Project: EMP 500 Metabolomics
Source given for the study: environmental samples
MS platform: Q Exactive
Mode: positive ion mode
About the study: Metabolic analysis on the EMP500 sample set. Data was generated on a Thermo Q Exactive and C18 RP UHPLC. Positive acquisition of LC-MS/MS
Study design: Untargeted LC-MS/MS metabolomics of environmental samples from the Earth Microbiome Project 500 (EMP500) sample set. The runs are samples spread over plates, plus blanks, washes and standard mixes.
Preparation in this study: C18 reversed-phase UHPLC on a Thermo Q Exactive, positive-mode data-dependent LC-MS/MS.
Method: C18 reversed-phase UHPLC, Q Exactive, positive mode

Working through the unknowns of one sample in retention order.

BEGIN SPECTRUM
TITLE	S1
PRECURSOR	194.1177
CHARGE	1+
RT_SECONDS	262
m/z=57.0705, ab=2, label=C4H9+
m/z=58.0656, ab=18, label=C3H8N+
m/z=59.0496, ab=1
m/z=81.0698, ab=1
m/z=89.0599, ab=2
m/z=95.0492, ab=2
m/z=107.0494, ab=3, label=C7H7O+ (C4H9NO lost)
m/z=107.0855, ab=1
m/z=111.9686, ab=1
m/z=123.0809, ab=1
m/z=135.0442, ab=52, label=C8H7O2+ (C3H9N lost)
m/z=135.1167, ab=1
m/z=136.0478, ab=2
m/z=137.0961, ab=1
m/z=149.0603, ab=1
m/z=152.0814, ab=1
m/z=167.0708, ab=1
m/z=194.1177, ab=100, label=precursor
END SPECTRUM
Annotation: C11H16NO2+; most likely C11H16NO2 as [M]+. No structure assigned. (p = 0.87).
Candidates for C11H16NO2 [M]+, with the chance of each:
  (4-carboxyphenyl)methyl-trimethylazanium, C[N+](C)(C)Cc1ccc(C(=O)O)cc1 (57%)
  (3-carboxyphenyl)methyl-trimethylazanium, C[N+](C)(C)Cc1cccc(C(=O)O)c1 (6%)
  something else (37%)

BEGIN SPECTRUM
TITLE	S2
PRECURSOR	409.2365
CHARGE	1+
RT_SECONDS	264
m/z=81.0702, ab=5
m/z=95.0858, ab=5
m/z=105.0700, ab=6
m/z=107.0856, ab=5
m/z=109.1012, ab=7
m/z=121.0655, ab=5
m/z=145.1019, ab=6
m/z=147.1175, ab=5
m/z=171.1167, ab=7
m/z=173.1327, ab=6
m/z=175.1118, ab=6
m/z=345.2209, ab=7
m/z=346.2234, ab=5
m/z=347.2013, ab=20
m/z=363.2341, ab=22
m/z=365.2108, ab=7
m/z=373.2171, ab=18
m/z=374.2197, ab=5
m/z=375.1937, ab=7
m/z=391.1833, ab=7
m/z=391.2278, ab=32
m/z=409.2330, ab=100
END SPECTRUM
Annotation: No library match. Formula candidates: C26H33O4+ 0.88. Under C26H33O4+: assigned ions: 391.2278 C26H31O3+, 375.1937 C25H27O3+, 373.2171 C26H29O2+, 365.2108 C24H29O3+, 363.2341 C25H31O2+, 347.2013 C24H27O2+, 345.2209 C25H29O+, 175.1118 C12H15O+, 173.1327 C13H17+, 171.1167 C13H15+, 147.1175 C11H15+, 145.1019 C11H13+, 121.0655 C8H9O+, 109.1012 C8H13+, 107.0856 C8H11+, 105.0700 C8H9+, 95.0858 C7H11+, 81.0702 C6H9+. Precursor loses H2O to 391.2278, 2 H2O to 373.2171, CH2O2 + H2O to 345.2209.

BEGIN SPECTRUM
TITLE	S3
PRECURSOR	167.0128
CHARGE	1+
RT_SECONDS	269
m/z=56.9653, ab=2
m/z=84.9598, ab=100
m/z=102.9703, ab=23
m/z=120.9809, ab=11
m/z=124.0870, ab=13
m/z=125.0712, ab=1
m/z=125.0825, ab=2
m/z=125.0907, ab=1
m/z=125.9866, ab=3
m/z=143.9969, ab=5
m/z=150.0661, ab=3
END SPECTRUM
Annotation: Likely calcium adduct ion: CaC5H7N2O2+. (p = 0.86)

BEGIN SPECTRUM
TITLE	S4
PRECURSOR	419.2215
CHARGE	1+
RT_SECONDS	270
m/z=95.0858, ab=8, label=C7H11+
m/z=101.0710, ab=6
m/z=107.0856, ab=6, label=C8H11+
m/z=119.0857, ab=6, label=C9H11+
m/z=121.1018, ab=6, label=C9H13+
m/z=133.1012, ab=9, label=C10H13+
m/z=157.1012, ab=6, label=C12H13+
m/z=159.1169, ab=8, label=C12H15+
m/z=171.1165, ab=5, label=C13H15+
m/z=173.0954, ab=6, label=C12H13O+
m/z=187.1119, ab=6, label=C13H15O+
m/z=355.2057, ab=8, label=C26H27O+ (CH2O2 + H2O lost)
m/z=355.2652, ab=16
m/z=356.2664, ab=6
m/z=359.2024, ab=8, label=C25H27O2+ (C2H4O2 lost)
m/z=365.2479, ab=6
m/z=373.2163, ab=16, label=C26H29O2+ (CH2O2 lost)
m/z=379.2275, ab=6
m/z=383.2593, ab=18
m/z=401.2109, ab=25, label=C27H29O3+ (H2O lost)
m/z=401.2616, ab=17
m/z=419.2198, ab=100, label=precursor
END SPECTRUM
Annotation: Ion formula probably C27H31O4+. (p = 0.79)

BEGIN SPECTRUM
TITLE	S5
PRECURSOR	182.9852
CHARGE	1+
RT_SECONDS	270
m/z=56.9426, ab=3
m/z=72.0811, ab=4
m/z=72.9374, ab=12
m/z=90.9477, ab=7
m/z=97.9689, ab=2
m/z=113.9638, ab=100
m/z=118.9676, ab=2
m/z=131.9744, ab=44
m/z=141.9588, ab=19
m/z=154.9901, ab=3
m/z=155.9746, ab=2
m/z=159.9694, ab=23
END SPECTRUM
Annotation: Likely inorganic or metal-containing ion. (p = 0.80)

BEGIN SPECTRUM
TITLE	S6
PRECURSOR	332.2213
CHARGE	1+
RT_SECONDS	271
m/z=58.0656, ab=3, label=C3H8N+
m/z=81.0701, ab=3, label=C6H9+
m/z=91.0543, ab=11, label=C7H7+
m/z=95.0855, ab=5, label=C7H11+
m/z=107.0861, ab=3
m/z=109.1013, ab=5, label=C8H13+
m/z=121.1012, ab=2
m/z=123.1172, ab=3
m/z=163.1122, ab=2
m/z=191.1435, ab=3, label=C13H19O+
m/z=203.1065, ab=9, label=C13H15O2+
m/z=240.2690, ab=4
m/z=258.1500, ab=3, label=C16H20NO2+ (C4H10O lost)
m/z=269.2279, ab=2
m/z=285.2200, ab=6
m/z=286.2165, ab=12, label=C19H28NO+ (CH2O2 lost)
m/z=287.2370, ab=25
m/z=297.2212, ab=2
m/z=313.2153, ab=11
m/z=314.2113, ab=72, label=C20H28NO2+ (H2O lost)
m/z=315.2335, ab=32
m/z=332.2235, ab=100, label=precursor
END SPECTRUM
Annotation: Ion formula probably C20H30NO3+. (p = 0.89)

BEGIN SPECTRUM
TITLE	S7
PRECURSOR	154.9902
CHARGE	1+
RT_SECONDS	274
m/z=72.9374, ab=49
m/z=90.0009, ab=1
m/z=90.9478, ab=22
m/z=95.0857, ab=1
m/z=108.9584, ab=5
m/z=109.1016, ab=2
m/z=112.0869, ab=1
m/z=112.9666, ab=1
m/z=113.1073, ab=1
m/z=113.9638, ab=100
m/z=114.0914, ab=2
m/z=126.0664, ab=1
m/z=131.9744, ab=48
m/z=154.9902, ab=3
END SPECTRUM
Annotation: Likely inorganic or metal-containing ion. (p = 0.80)

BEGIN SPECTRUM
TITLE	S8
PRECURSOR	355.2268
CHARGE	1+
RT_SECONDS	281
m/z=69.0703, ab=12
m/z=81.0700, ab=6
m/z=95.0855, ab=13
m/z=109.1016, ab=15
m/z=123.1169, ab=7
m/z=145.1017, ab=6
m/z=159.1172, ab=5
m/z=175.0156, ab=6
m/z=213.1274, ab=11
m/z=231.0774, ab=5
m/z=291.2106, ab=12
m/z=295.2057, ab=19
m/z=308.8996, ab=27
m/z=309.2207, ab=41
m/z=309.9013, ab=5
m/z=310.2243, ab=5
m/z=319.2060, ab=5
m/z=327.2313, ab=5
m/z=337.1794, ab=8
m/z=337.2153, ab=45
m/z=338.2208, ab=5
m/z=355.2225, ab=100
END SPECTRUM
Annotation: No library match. No confident formula. Precursor loses H2O to 337.2153, CH2O2 to 309.2207, C2H4O2 to 295.2057, CH2O2 + H2O to 291.2106. Fragments with one fitting formula: 159.1172 C12H15+, 145.1017 C11H13+, 123.1169 C9H15+, 109.1016 C8H13+, 95.0855 C7H11+, 81.0700 C6H9+, 69.0703 C5H9+.

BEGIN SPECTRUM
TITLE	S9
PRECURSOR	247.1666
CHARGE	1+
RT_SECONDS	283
m/z=57.0703, ab=1
m/z=69.0702, ab=1
m/z=81.0700, ab=4
m/z=95.0855, ab=2
m/z=109.1012, ab=2
m/z=121.1013, ab=1
m/z=123.0805, ab=10
m/z=123.1168, ab=6
m/z=124.0871, ab=100, label=C6H10N3+
m/z=125.0901, ab=2
m/z=133.1012, ab=1
m/z=137.0963, ab=6
m/z=148.0871, ab=4, label=C8H10N3+ (C4H9N3 lost)
m/z=165.1133, ab=2
m/z=189.1133, ab=1
m/z=219.1172, ab=1
m/z=229.1958, ab=4
m/z=247.1660, ab=3, label=precursor
END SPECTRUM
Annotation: Ion formula probably C12H19N6+. (p = 0.57)

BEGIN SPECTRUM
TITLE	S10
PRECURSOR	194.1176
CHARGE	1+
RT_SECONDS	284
m/z=58.0656, ab=17, label=C3H8N+
m/z=59.0498, ab=1
m/z=89.0597, ab=2
m/z=107.0493, ab=3, label=C7H7O+ (C4H9NO lost)
m/z=111.9685, ab=1
m/z=129.9781, ab=1
m/z=135.0442, ab=52, label=C8H7O2+ (C3H9N lost)
m/z=135.0914, ab=1
m/z=136.0476, ab=2
m/z=149.1330, ab=1
m/z=167.0708, ab=1
m/z=177.0910, ab=2
m/z=194.1176, ab=100, label=precursor
END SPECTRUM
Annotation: C11H16NO2+; most likely C11H16NO2 as [M]+. No structure assigned. (p = 0.88).
Candidates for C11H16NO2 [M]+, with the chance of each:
  (4-carboxyphenyl)methyl-trimethylazanium, C[N+](C)(C)Cc1ccc(C(=O)O)cc1 (57%)
  (3-carboxyphenyl)methyl-trimethylazanium, C[N+](C)(C)Cc1cccc(C(=O)O)c1 (6%)
  something else (37%)

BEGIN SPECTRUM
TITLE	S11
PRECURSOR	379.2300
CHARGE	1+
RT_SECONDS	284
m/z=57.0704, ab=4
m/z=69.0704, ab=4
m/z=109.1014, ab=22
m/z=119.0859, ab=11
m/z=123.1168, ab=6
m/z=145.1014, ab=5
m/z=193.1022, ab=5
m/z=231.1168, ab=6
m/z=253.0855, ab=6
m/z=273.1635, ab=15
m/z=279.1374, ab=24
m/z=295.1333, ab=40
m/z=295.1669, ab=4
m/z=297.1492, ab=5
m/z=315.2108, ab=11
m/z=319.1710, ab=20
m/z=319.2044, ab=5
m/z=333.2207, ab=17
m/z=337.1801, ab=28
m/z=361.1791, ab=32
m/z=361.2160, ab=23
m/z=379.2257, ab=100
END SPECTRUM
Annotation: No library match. No confident formula. Fragments with one fitting formula: 145.1014 C11H13+, 123.1168 C9H15+, 119.0859 C9H11+, 109.1014 C8H13+, 69.0704 C5H9+, 57.0704 C4H9+.

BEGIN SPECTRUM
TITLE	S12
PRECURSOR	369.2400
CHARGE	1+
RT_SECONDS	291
m/z=71.0860, ab=4, label=C5H11+
m/z=81.0703, ab=5, label=C6H9+
m/z=95.0859, ab=9, label=C7H11+
m/z=107.0857, ab=4, label=C8H11+
m/z=109.1018, ab=9, label=C8H13+
m/z=121.0655, ab=8, label=C8H9O+
m/z=133.1015, ab=4, label=C10H13+
m/z=134.9894, ab=4
m/z=145.1024, ab=5
m/z=165.0918, ab=8, label=C10H13O2+
m/z=227.1284, ab=9
m/z=307.1680, ab=7
m/z=309.2206, ab=6
m/z=323.2371, ab=29
m/z=324.2392, ab=5
m/z=325.1810, ab=5
m/z=333.2186, ab=5
m/z=351.1954, ab=8
m/z=351.2318, ab=54, label=C22H32NaO2+ (H2O lost)
m/z=351.2685, ab=4
m/z=352.2366, ab=6
m/z=369.2414, ab=100, label=precursor
END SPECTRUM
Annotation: Ion formula probably C22H34NaO3+. (p = 0.57)

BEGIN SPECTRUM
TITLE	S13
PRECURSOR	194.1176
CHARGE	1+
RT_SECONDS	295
m/z=58.0656, ab=16, label=C3H8N+
m/z=89.0597, ab=2
m/z=95.0495, ab=1
m/z=107.0490, ab=2, label=C7H7O+ (C4H9NO lost)
m/z=109.1016, ab=1
m/z=111.9682, ab=1
m/z=129.9789, ab=1
m/z=135.0442, ab=53, label=C8H7O2+ (C3H9N lost)
m/z=135.1169, ab=1
m/z=136.0475, ab=1
m/z=194.1176, ab=100, label=precursor
END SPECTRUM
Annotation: C11H16NO2+; most likely C11H16NO2 as [M]+. No structure assigned. (p = 0.88).
Candidates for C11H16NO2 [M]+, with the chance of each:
  (4-carboxyphenyl)methyl-trimethylazanium, C[N+](C)(C)Cc1ccc(C(=O)O)cc1 (57%)
  (3-carboxyphenyl)methyl-trimethylazanium, C[N+](C)(C)Cc1cccc(C(=O)O)c1 (6%)
  something else (37%)

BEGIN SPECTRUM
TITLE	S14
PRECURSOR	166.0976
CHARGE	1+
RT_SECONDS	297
m/z=59.0609, ab=3
m/z=83.0606, ab=9, label=C4H7N2+ (C4H5NO lost)
m/z=84.0445, ab=5, label=C4H6NO+ (C4H6N2 lost)
m/z=84.9599, ab=67
m/z=102.9704, ab=14
m/z=107.0606, ab=2
m/z=120.9812, ab=8
m/z=123.0919, ab=2
m/z=124.0871, ab=100, label=C6H10N3+ (C2H2O lost)
m/z=125.0709, ab=7, label=C6H9N2O+ (C2H3N lost)
m/z=125.0822, ab=10
m/z=125.0906, ab=3
m/z=125.9861, ab=1
m/z=142.9670, ab=3
m/z=143.9973, ab=5
m/z=148.0869, ab=10, label=C8H10N3+ (H2O lost)
m/z=149.0708, ab=5, label=C8H9N2O+ (NH3 lost)
m/z=149.0818, ab=2
m/z=150.0663, ab=1
m/z=166.0976, ab=40, label=precursor
END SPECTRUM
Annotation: Ion formula probably C8H12N3O+. (p = 0.68).
Candidates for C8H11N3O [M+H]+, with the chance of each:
  N-(4,6-dimethylpyrimidin-2-yl)acetamide, CC(=O)Nc1nc(C)cc(C)n1 (4%)
  1-(4,6-dimethyl-1,3,5-triazin-2-yl)propan-2-one, CC(=O)Cc1nc(C)nc(C)n1 (3%)
  N-(2,6-dimethylpyrimidin-4-yl)acetamide, CC(=O)Nc1cc(C)nc(C)n1 (in silico) (3%)
  something else (90%)

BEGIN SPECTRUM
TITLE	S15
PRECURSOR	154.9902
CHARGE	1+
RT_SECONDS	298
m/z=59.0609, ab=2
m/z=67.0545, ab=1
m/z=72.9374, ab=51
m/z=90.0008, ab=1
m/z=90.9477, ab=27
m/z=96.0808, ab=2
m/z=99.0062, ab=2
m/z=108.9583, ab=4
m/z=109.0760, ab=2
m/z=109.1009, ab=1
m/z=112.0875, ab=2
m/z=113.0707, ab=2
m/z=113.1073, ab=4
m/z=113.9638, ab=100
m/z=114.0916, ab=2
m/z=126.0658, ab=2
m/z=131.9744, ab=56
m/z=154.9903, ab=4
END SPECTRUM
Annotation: Likely inorganic or metal-containing ion. (p = 0.80)

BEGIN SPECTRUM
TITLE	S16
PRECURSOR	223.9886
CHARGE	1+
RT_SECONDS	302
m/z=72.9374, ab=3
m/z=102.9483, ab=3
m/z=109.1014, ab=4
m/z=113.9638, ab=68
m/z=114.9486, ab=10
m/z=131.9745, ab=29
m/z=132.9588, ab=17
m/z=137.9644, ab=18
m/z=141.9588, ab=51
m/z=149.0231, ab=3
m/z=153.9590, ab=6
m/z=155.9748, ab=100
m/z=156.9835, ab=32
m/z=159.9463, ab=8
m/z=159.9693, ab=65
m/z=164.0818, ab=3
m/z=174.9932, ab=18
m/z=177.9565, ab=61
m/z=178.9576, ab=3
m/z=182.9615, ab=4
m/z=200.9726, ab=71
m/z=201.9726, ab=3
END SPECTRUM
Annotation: Likely inorganic or metal-containing ion. (p = 0.80)

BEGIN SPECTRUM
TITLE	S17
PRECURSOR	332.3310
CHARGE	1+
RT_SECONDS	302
m/z=56.0877, ab=1
m/z=57.0704, ab=2, label=C4H9+
m/z=58.0656, ab=16, label=C3H8N+
m/z=71.0857, ab=3, label=C5H11+
m/z=74.0411, ab=1
m/z=89.0598, ab=3
m/z=91.0544, ab=39, label=C7H7+
m/z=92.0576, ab=2
m/z=95.0858, ab=2, label=C7H11+
m/z=109.1011, ab=2, label=C8H13+
m/z=119.0857, ab=2, label=C9H11+
m/z=151.0970, ab=2
m/z=175.1471, ab=1
m/z=240.2686, ab=23, label=C16H34N+ (C7H8 lost)
m/z=241.2721, ab=2
m/z=314.1516, ab=2
m/z=332.3311, ab=100, label=precursor
END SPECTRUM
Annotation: [M]+ of C23H42N; probably Benzyl-dimethyl-tetradecylammonium, CCCCCCCCCCCCCC[N+](C)(C)Cc1ccccc1 or a near isomer. Class: Benzene and substituted derivatives. (p = 0.85).
Candidates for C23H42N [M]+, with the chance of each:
  Benzyl-dimethyl-tetradecylammonium, CCCCCCCCCCCCCC[N+](C)(C)Cc1ccccc1 (85%)
  something else (15%)

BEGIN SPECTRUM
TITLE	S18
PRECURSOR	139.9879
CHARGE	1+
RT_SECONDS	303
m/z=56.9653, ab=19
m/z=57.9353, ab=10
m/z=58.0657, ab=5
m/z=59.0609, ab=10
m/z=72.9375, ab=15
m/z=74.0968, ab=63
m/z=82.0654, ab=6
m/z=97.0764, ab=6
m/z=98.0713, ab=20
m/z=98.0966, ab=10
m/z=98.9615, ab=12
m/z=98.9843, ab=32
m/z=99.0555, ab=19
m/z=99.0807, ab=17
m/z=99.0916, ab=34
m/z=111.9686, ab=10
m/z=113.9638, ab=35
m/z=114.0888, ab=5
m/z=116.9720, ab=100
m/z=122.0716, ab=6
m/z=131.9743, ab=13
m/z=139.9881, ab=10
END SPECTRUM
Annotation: Likely inorganic or metal-containing ion. A better scan would help confirm this. (p = 0.78)

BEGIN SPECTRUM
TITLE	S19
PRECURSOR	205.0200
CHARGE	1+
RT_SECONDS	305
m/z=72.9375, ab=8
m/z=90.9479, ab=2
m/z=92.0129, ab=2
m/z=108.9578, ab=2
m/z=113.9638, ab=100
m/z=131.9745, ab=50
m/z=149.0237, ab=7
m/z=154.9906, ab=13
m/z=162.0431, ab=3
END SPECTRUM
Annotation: Likely inorganic or metal-containing ion. (p = 0.80)

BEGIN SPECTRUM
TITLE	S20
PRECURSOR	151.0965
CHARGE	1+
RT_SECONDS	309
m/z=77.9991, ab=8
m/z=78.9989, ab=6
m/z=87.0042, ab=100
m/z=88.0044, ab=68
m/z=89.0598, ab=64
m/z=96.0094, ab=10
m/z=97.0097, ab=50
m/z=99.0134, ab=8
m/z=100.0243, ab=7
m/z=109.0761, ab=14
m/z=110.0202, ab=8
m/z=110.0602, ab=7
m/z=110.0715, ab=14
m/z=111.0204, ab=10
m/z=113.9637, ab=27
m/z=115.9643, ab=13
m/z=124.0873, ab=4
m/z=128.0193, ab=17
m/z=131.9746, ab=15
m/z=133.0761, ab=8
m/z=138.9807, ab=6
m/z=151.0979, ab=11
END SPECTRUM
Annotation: Ion formula probably C6H15O4+. Some main peaks are unassigned, so the spectrum may be mixed.

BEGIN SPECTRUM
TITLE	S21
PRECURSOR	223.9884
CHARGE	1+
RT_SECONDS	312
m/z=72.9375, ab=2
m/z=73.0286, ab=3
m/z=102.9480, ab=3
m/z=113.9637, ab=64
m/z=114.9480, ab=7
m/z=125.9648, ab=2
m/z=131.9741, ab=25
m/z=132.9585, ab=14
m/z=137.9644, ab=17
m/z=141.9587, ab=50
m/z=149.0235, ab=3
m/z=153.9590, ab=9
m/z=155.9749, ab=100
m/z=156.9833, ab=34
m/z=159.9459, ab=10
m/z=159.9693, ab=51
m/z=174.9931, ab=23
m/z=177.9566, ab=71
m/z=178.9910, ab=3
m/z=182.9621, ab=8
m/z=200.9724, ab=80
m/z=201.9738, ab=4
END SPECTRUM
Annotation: Likely inorganic or metal-containing ion. (p = 0.80)

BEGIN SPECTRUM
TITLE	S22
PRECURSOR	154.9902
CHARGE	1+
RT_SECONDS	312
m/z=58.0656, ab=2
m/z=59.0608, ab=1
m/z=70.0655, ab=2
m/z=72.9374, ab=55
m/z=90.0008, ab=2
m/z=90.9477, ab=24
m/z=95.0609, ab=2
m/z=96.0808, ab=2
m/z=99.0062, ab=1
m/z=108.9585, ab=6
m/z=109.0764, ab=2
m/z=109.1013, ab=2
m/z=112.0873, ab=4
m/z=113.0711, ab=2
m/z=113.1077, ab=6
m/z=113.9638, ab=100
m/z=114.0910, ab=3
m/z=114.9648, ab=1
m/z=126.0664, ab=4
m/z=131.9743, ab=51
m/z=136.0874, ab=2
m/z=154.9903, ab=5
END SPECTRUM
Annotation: Likely inorganic or metal-containing ion. (p = 0.80)
